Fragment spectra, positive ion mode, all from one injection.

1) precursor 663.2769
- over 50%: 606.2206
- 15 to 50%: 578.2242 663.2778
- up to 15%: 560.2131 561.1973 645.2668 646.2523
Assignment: Formula candidates: C36H40N4NaO7+ (score 0.12, explains 93%). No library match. RT 7.0 min.

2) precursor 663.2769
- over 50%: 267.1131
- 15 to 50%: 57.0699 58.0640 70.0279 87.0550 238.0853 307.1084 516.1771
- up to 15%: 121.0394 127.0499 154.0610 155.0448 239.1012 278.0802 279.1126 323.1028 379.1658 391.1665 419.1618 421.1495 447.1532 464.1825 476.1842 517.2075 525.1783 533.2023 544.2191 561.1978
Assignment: Fragments with one fitting formula: 155.0448 C6H7N2O3+, 127.0499 C5H7N2O2+, 87.0550 C3H7N2O+, 70.0279 C3H4NO+, 58.0640 C3H8N+, 57.0699 C4H9+. No formula scored well. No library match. RT 7.0 min.

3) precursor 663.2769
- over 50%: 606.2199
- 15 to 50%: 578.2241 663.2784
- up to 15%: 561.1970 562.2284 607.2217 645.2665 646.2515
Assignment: Formula candidates: C36H40N4NaO7+ (score 0.31, explains 95%). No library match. RT 7.0 min.

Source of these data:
Source: Aspergillus section Flavi
MS platform: Agilent Quadrupole Time-of-Flight LC/MS
Preparation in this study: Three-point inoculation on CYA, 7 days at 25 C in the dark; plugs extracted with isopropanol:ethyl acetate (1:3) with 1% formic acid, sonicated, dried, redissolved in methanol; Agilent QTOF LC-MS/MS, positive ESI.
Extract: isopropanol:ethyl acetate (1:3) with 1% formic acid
Medium: Czapek yeast agar (CYA)
Time: 7 days
Material: agar culture plugs
Project: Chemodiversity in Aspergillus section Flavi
